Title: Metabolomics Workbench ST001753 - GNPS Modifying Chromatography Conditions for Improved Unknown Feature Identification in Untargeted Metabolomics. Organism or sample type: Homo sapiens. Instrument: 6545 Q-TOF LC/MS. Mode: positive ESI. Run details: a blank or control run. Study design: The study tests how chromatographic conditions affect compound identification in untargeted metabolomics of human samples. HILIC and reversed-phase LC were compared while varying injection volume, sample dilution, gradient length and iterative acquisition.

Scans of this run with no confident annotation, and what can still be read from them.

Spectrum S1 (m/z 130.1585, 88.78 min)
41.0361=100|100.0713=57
Tentative composition C8H20N+. Possibly formed in the source. Much of the strong signal is not assigned to this ion.

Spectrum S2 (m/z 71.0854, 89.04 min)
41.0387=100 C3H5+ (loss of C2H6)|42.0333=52|43.0168=6|43.0551=17 C3H7+ (loss of C2H4)|54.0335=7
Tentative composition C5H11+. The call may need more than this one scan. Estimated probability 0.81.

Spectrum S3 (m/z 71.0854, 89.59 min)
41.0392=61 C3H5+ (loss of C2H6)|43.0540=100 C3H7+ (loss of C2H4)|43.0755=8
Ion formula C5H11+; adduct and structure open. Estimated probability 1.00.

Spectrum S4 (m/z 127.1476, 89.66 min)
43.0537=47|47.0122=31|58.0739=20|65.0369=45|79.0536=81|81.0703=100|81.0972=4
Tentative composition C9H19+. The call may need more than this one scan. Much of the strong signal is not assigned to this ion.

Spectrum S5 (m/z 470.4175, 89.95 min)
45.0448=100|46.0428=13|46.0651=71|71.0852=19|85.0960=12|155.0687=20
Low-mass fragments fit 71.0852 C5H11+, 46.0651 C2H8N+. No formula scored well. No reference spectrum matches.

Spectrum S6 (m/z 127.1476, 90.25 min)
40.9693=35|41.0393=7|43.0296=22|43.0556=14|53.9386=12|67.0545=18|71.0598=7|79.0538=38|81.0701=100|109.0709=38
Tentative composition C9H19+. Much of the strong signal is not assigned to this ion.

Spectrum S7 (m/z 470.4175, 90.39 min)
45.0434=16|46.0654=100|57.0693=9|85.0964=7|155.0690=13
Low-mass fragments fit 57.0693 C4H9+, 46.0654 C2H8N+. Tentative formulas, best first: C28H56NO4+ 0.44. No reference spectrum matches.

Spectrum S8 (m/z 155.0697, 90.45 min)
53.0387=11 C4H5+|67.0545=8 C5H7+ (loss of C3H4O3)|79.0546=11 C6H7+ (loss of C2H4O3)|81.0695=100 C6H9+ (loss of C2H2O3)
Tentative composition C8H11O3+. The call may need more than this one scan. Estimated probability 0.66.

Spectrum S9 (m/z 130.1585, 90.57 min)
41.0393=36 C3H5+ (loss of C5H15N)|57.0693=100 C4H9+ (loss of C4H11N)|57.1044=5|84.9576=11
Ion formula C8H20N+; adduct and structure open. Estimated probability 1.00.

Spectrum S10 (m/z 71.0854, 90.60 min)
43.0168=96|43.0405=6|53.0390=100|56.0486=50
Ion formula C5H11+; adduct and structure open. Much of the strong signal is not assigned to this ion.

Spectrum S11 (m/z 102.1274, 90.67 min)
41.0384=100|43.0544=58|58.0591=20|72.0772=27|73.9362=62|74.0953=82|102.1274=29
Ion formula C6H16N+; adduct and structure open. This scan alone may not settle the call.

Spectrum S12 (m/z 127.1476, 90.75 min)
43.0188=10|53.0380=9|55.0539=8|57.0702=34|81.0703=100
Ion formula C9H19+; adduct and structure open. Much of the strong signal is not assigned to this ion.

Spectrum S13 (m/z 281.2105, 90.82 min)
43.0553=95 C3H7+|57.0711=100|71.0857=92 C5H11+|81.0698=55 C6H9+|85.1011=35 C6H13+|97.0991=11|155.0700=19 C8H11O3+
Ion formula C17H29O3+; adduct and structure open. Estimated probability 0.99.

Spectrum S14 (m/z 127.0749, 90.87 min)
41.0403=7|43.0557=48|68.0236=11|79.0548=24 C6H7+ (loss of CH4O2)|81.0704=100 C6H9+ (loss of CH2O2)|81.1063=4|85.0529=19
Tentative composition C7H11O2+. The call may need more than this one scan. Estimated probability 0.82.

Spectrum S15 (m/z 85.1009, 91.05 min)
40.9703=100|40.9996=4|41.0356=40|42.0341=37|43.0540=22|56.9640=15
Ion formula C6H13+; adduct and structure open. Much of the strong signal is not assigned to this ion.

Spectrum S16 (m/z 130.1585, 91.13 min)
41.0393=39 C3H5+ (loss of C5H15N)|57.0696=100 C4H9+ (loss of C4H11N)
Ion formula C8H20N+; adduct and structure open. Likely class: Organonitrogen compounds. Estimated probability 1.00.

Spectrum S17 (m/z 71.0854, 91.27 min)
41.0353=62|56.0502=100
Tentative composition C5H11+. Much of the strong signal is not assigned to this ion.

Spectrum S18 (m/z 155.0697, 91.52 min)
41.0394=10 C3H5+|79.0542=41 C6H7+ (loss of C2H4O3)|81.0698=100 C6H9+ (loss of C2H2O3)|95.0601=8|99.0787=4
Ion C8H11O3+, likely [M+H]+ of C8H10O3; structure open. Estimated probability 0.83.
Chance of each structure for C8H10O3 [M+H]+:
  hexahydrophthalic anhydride, O=C1OC(=O)C2CCCCC12, p=0.25
  other, p=0.75

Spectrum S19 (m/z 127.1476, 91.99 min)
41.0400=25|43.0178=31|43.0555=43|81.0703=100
Tentative composition C9H19+. The call may need more than this one scan. Much of the strong signal is not assigned to this ion.

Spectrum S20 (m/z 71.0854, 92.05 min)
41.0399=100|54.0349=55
Ion formula C5H11+; adduct and structure open. Possibly formed in the source.

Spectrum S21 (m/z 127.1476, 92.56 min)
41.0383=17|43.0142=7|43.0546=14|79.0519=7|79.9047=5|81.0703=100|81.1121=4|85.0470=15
Tentative composition C9H19+. This scan alone may not settle the call. Much of the strong signal is not assigned to this ion.

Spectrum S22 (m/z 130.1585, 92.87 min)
41.0390=77 C3H5+ (loss of C5H15N)|57.0707=100 C4H9+ (loss of C4H11N)|83.0597=35
Ion formula C8H20N+; adduct and structure open. Estimated probability 1.00.

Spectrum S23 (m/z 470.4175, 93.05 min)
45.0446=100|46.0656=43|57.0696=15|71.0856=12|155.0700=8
Low-mass fragments fit 71.0856 C5H11+, 57.0696 C4H9+, 46.0656 C2H8N+. No formula scored well. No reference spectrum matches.

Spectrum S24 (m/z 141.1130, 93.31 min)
42.0347=61 C2H4N+ (loss of C4H9N3)|44.0499=20 C2H6N+ (loss of C4H7N3)|55.0190=14|58.0647=30 C3H8N+ (loss of C3H5N3)|67.0535=29|85.0757=32 C4H9N2+ (loss of C2H4N2)|98.0720=38 C4H8N3+ (loss of C2H5N)|112.0858=100|123.0915=14|141.1143=29 C6H13N4+ precursor
Likely Methenamine, C1N2CN3CN1CN(C2)C3 (C6H12N4, [M+H]+). Estimated probability 0.88.
Chance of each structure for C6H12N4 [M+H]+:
  Methenamine, C1N2CN3CN1CN(C2)C3, p=0.88
  other, p=0.12

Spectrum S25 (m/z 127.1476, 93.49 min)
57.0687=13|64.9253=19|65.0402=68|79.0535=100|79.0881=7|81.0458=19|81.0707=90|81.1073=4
No formula scored well. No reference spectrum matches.

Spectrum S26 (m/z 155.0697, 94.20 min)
42.0332=8|43.0179=31 C2H3O+|66.0421=10|67.0543=13 C5H7+ (loss of C3H4O3)|77.0973=8|79.0537=41 C6H7+ (loss of C2H4O3)|80.9398=15|81.0689=100 C6H9+ (loss of C2H2O3)|83.0590=19
Ion formula C8H11O3+; adduct and structure open. Estimated probability 1.00.
Chance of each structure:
  1,4-Cyclohexanedicarboxylic acid, O=C(O)C1CCC(C(=O)O)CC1 as [M+H-H2O]+, p=0.30
  hexahydrophthalic anhydride, O=C1OC(=O)C2CCCCC12 as [M+H]+, p=0.05
  other, p=0.65

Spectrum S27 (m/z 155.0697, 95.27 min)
42.0337=10|55.0536=11 C4H7+|79.0541=18 C6H7+ (loss of C2H4O3)|81.0698=100 C6H9+ (loss of C2H2O3)|127.0742=8
Tentatively hexahydrophthalic anhydride, O=C1OC(=O)C2CCCCC12 (C8H10O3, [M+H]+). Estimated probability 0.65.
Chance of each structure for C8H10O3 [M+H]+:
  hexahydrophthalic anhydride, O=C1OC(=O)C2CCCCC12, p=0.65
  1-methyl-3-oxabicyclo[3.2.1]octane-2,4-dione, CC12CCC(C1)C(=O)OC2=O, p=0.04
  other, p=0.31

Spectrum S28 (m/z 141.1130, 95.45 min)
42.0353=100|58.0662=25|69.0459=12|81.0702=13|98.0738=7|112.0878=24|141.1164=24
Low-mass fragments fit 69.0459 C3H5N2+, 58.0662 C3H8N+. No formula scored well. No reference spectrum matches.

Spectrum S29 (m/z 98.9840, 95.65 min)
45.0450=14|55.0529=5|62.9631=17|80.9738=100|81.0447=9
Losses from the precursor: H2O to 80.9738, 2 H2O to 62.9631. No formula scored well. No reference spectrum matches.

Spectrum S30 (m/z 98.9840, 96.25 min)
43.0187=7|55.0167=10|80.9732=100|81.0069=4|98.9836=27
Losses from the precursor: H2O to 80.9732. No formula scored well. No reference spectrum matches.
